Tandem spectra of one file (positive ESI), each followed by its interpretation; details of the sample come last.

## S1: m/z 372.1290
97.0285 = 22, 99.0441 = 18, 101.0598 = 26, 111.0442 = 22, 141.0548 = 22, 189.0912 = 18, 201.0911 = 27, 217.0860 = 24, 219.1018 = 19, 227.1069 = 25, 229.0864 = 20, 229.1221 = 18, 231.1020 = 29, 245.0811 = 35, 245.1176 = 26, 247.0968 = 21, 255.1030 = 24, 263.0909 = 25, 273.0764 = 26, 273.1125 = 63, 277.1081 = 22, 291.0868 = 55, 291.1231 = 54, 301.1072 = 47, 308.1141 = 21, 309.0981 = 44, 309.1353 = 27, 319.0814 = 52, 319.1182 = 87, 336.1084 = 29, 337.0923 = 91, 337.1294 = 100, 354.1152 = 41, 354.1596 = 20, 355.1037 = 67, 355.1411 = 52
Ion formula C16H22NO9+; adduct and structure open. Retention 161 s.
Fragment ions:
  355.1037: C16H19O9+ (loss of NH3)
  337.0923: C16H17O8+ (loss of H2O + NH3)
  336.1084: C16H18NO7+ (loss of 2 H2O)
  319.0814: C16H15O7+ (loss of 2 H2O + NH3)
  309.0981: C15H17O7+ (loss of CH5NO2)
  308.1141: C15H18NO6+ (loss of CH2O2 + H2O)
  291.0868: C15H15O6+ (loss of CH7NO3)
  277.1081: C15H17O5+ (loss of CH5NO4)
  273.0764: C15H13O5+ (loss of CH9NO4)
  263.0909: C14H15O5+ (loss of C2H7NO4)
  247.0968: C14H15O4+ (loss of C2H7NO5)
  245.1176: C15H17O3+ (loss of CH5NO6)
  245.0811: C14H13O4+ (loss of C2H9NO5)
  231.1020: C14H15O3+ (loss of C2H7NO6)
  229.1221: C15H17O2+ (loss of CH5NO7)
  229.0864: C14H13O3+ (loss of C2H9NO6)
  227.1069: C15H15O2+ (loss of CH7NO7)
  219.1018: C13H15O3+ (loss of C3H7NO6)
  217.0860: C13H13O3+ (loss of C3H9NO6)
  201.0911: C13H13O2+ (loss of C3H9NO7)
  189.0912: C12H13O2+ (loss of C4H9NO7)
  141.0548: C7H9O3+
  111.0442: C6H7O2+
  101.0598: C5H9O2+
  99.0441: C5H7O2+
  97.0285: C5H5O2+

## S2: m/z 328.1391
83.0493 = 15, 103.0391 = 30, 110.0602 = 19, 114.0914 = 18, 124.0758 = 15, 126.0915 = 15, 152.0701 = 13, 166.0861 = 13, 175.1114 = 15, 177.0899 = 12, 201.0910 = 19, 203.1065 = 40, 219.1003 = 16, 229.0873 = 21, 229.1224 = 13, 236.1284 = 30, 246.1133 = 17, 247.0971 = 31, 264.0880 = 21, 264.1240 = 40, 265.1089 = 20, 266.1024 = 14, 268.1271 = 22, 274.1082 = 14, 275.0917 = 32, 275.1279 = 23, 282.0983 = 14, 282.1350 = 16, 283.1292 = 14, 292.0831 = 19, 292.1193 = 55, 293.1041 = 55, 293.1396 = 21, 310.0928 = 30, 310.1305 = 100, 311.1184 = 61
Precursor loses 2 H2O to 292.1193, C2H6O to 282.0983, 3 H2O to 274.1082, CH2O2 + H2O to 264.1240. Small ions: 126.0915 C7H12NO+, 124.0758 C7H10NO+, 114.0914 C6H12NO+, 110.0602 C6H8NO+, 103.0391 C4H7O3+, 83.0493 C5H7O+. Retention 163 s.

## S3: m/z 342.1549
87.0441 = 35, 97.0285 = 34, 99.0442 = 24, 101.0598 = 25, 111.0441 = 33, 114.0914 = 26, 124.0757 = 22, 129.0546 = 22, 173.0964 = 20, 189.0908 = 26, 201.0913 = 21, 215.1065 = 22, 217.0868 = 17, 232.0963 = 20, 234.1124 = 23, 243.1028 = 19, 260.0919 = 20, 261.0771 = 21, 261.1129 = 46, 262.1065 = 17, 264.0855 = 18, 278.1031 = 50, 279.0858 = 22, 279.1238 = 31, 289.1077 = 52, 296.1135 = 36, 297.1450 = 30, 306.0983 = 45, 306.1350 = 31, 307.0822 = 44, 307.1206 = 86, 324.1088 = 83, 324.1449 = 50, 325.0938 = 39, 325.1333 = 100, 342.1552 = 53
Ion formula C16H24NO7+; adduct and structure open. Retention 163 s.
Fragment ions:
  342.1552: precursor
  324.1449: C16H22NO6+ (loss of H2O)
  296.1135: C14H18NO6+ (loss of C2H6O)
  289.1077: C16H17O5+ (loss of 2 H2O + NH3)
  279.1238: C15H19O5+ (loss of CH5NO2)
  279.0858: C14H15O6+ (loss of C2H9NO)
  278.1031: C14H16NO5+ (loss of C2H8O2)
  261.1129: C15H17O4+ (loss of CH7NO3)
  260.0919: C14H14NO4+ (loss of C2H10O3)
  243.1028: C15H15O3+ (loss of CH9NO4)
  234.1124: C13H16NO3+ (loss of C3H8O4)
  232.0963: C13H14NO3+ (loss of C3H10O4)
  217.0868: C13H13O3+ (loss of C3H11NO4)
  215.1065: C14H15O2+ (loss of C2H9NO5)
  201.0913: C13H13O2+ (loss of C3H11NO5)
  189.0908: C12H13O2+ (loss of C4H11NO5)
  173.0964: C12H13O+ (loss of C4H11NO6)
  129.0546: C6H9O3+
  111.0441: C6H7O2+
  101.0598: C5H9O2+
  99.0442: C5H7O2+
  97.0285: C5H5O2+
  87.0441: C4H7O2+

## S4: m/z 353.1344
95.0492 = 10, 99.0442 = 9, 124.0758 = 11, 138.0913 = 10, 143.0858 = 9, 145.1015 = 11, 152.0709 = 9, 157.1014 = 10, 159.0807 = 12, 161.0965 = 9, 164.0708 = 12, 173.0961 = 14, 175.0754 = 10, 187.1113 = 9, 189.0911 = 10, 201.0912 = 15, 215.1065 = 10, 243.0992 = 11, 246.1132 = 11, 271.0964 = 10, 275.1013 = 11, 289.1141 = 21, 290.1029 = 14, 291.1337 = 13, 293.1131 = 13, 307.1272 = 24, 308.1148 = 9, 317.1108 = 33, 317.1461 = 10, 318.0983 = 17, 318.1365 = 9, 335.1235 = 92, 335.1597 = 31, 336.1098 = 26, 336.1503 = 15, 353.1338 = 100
Best ion formula, uncertain: C16H21N2O7+. Retention 164 s.
Fragment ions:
  353.1338: precursor
  335.1235: C16H19N2O6+ (loss of H2O)
  318.0983: C16H16NO6+ (loss of H2O + NH3)
  293.1131: C14H17N2O5+ (loss of C2H4O2)
  291.1337: C15H19N2O4+ (loss of CH2O3)
  290.1029: C15H16NO5+ (loss of CH5NO2)
  246.1132: C14H16NO3+ (loss of C2H5NO4)
  215.1065: C14H15O2+ (loss of C2H6N2O5)
  201.0912: C13H13O2+ (loss of C3H8N2O5)
  189.0911: C12H13O2+ (loss of C4H8N2O5)
  187.1113: C13H15O+ (loss of C3H6N2O6)
  175.0754: C11H11O2+ (loss of C5H10N2O5)
  173.0961: C12H13O+ (loss of C4H8N2O6)
  164.0708: C9H10NO2+ (loss of C7H11NO5)
  161.0965: C11H13O+ (loss of C5H8N2O6)
  159.0807: C11H11O+ (loss of C5H10N2O6)
  157.1014: C12H13+ (loss of C4H8N2O7)
  152.0709: C8H10NO2+
  143.0858: C11H11+
  138.0913: C8H12NO+
  124.0758: C7H10NO+
  99.0442: C5H7O2+
  95.0492: C6H7O+

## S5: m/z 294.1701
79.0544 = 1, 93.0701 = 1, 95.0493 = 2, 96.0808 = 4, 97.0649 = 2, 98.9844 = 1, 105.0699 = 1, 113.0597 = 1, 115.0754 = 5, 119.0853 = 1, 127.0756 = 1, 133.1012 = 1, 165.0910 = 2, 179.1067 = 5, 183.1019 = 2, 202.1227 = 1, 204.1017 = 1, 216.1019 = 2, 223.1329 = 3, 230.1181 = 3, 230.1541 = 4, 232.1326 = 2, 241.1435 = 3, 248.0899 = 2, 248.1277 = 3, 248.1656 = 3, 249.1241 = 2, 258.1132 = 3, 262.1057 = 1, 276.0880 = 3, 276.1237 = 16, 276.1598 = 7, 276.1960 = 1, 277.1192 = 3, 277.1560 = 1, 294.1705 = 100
Ion formula C16H24NO4+; adduct and structure open. Retention 168 s.
Fragment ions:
  294.1705: precursor
  276.1598: C16H22NO3+ (loss of H2O)
  248.1656: C15H22NO2+ (loss of CH2O2)
  248.1277: C14H18NO3+ (loss of C2H6O)
  241.1435: C13H21O4+ (loss of C3H3N)
  232.1326: C14H18NO2+ (loss of C2H6O2)
  230.1541: C15H20NO+ (loss of CH2O2 + H2O)
  230.1181: C14H16NO2+ (loss of C2H8O2)
  223.1329: C13H19O3+ (loss of C3H5NO)
  216.1019: C13H14NO2+ (loss of C3H10O2)
  204.1017: C12H14NO2+ (loss of C4H10O2)
  202.1227: C13H16NO+ (loss of C3H8O3)
  183.1019: C10H15O3+ (loss of C6H9NO)
  179.1067: C11H15O2+ (loss of C5H9NO2)
  165.0910: C10H13O2+ (loss of C6H11NO2)
  133.1012: C10H13+ (loss of C6H11NO4)
  127.0756: C7H11O2+ (loss of C9H13NO2)
  119.0853: C9H11+ (loss of C7H13NO4)
  115.0754: C6H11O2+ (loss of C10H13NO2)
  113.0597: C6H9O2+ (loss of C10H15NO2)
  105.0699: C8H9+ (loss of C8H15NO4)
  97.0649: C6H9O+ (loss of C10H15NO3)
  96.0808: C6H10N+ (loss of C10H14O4)
  95.0493: C6H7O+ (loss of C10H17NO3)
  93.0701: C7H9+
  79.0544: C6H7+

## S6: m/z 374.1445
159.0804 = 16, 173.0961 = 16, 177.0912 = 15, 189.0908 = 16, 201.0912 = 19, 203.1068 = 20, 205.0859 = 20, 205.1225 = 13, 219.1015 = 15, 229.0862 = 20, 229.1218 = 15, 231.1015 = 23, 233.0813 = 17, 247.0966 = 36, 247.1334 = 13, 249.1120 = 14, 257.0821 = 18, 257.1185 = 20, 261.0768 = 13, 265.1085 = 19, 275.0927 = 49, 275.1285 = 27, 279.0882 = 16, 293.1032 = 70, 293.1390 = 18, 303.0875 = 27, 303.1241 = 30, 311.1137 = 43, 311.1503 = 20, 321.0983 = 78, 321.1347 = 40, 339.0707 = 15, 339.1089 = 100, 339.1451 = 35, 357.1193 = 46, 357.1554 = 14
Ion C16H24NO9+, likely [M+NH4]+ of C16H20O9; structure open. Retention 171 s.
Fragment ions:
  357.1193: C16H21O9+ (loss of NH3)
  311.1137: C15H19O7+ (loss of CH5NO2)
  303.0875: C16H15O6+ (loss of H9NO3)
  293.1032: C15H17O6+ (loss of CH7NO3)
  275.0927: C15H15O5+ (loss of CH9NO4)
  261.0768: C14H13O5+ (loss of C2H11NO4)
  249.1120: C14H17O4+ (loss of C2H7NO5)
  247.1334: C15H19O3+ (loss of CH5NO6)
  247.0966: C14H15O4+ (loss of C2H9NO5)
  233.0813: C13H13O4+ (loss of C3H11NO5)
  231.1015: C14H15O3+ (loss of C2H9NO6)
  229.1218: C15H17O2+ (loss of CH7NO7)
  229.0862: C14H13O3+ (loss of C2H11NO6)
  219.1015: C13H15O3+ (loss of C3H9NO6)
  205.1225: C13H17O2+ (loss of C3H7NO7)
  205.0859: C12H13O3+ (loss of C4H11NO6)
  203.1068: C13H15O2+ (loss of C3H9NO7)
  201.0912: C13H13O2+ (loss of C3H11NO7)
  189.0908: C12H13O2+ (loss of C4H11NO7)
  177.0912: C11H13O2+ (loss of C5H11NO7)
  173.0961: C12H13O+
  159.0804: C11H11O+

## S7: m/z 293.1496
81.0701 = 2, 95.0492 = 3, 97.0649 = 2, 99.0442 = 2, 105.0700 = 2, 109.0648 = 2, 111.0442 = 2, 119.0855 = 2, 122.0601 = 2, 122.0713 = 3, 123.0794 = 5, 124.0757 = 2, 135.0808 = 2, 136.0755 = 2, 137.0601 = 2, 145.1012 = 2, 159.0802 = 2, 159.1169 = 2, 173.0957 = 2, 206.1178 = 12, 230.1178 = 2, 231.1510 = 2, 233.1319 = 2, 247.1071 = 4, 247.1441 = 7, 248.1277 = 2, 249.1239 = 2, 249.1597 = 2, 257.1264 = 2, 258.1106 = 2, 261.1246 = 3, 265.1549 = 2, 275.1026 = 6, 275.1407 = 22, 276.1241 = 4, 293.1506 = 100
Ion formula C15H21N2O4+; adduct and structure open. Retention 172 s.

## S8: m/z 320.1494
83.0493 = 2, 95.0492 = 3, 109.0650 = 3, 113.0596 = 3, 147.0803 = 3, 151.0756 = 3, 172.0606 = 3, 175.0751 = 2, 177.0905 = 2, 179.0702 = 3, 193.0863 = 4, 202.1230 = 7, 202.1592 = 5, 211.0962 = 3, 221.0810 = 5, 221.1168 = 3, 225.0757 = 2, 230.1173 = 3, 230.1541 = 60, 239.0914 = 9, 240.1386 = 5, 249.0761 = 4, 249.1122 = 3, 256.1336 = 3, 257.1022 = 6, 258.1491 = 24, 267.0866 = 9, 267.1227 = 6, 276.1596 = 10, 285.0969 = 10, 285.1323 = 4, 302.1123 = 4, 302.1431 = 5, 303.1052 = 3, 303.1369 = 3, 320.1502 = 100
Ion C17H22NO5+, likely [M+H]+ of C17H21NO5; structure open. Retention 176 s.
Fragment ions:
  320.1502: precursor
  276.1596: C16H22NO3+ (loss of CO2)
  267.1227: C14H19O5+ (loss of C3H3N)
  258.1491: C16H20NO2+ (loss of CH2O3)
  256.1336: C16H18NO2+ (loss of CH2O2 + H2O)
  249.1122: C14H17O4+ (loss of C3H5NO)
  249.0761: C13H13O5+ (loss of C4H9N)
  240.1386: C16H18NO+ (loss of CH4O4)
  239.0914: C12H15O5+ (loss of C5H7N)
  230.1541: C15H20NO+ (loss of C2H2O4)
  230.1173: C14H16NO2+ (loss of C3H6O3)
  221.1168: C13H17O3+ (loss of C4H5NO2)
  221.0810: C12H13O4+ (loss of C5H9NO)
  211.0962: C11H15O4+ (loss of C6H7NO)
  202.1592: C14H20N+ (loss of C3H2O5)
  202.1230: C13H16NO+ (loss of C4H6O4)
  193.0863: C11H13O3+ (loss of C6H9NO2)
  179.0702: C10H11O3+ (loss of C7H11NO2)
  177.0905: C11H13O2+ (loss of C6H9NO3)
  175.0751: C11H11O2+ (loss of C6H11NO3)
  172.0606: C7H10NO4+ (loss of C10H12O)
  151.0756: C9H11O2+ (loss of C8H11NO3)
  147.0803: C10H11O+ (loss of C7H11NO4)
  113.0596: C6H9O2+
  109.0650: C7H9O+
  95.0492: C6H7O+
  83.0493: C5H7O+

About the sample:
Source given for the study: environmental samples
Instrument: Q Exactive
Study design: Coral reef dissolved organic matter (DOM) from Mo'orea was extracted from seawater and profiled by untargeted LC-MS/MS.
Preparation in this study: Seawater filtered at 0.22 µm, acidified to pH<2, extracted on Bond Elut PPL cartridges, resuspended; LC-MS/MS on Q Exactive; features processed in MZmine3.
Run details: setting: coral reef, Mo'orea; method: Q Exactive LC-MS/MS, PPL extract; material: seawater DOM (PPL extract)
Dataset: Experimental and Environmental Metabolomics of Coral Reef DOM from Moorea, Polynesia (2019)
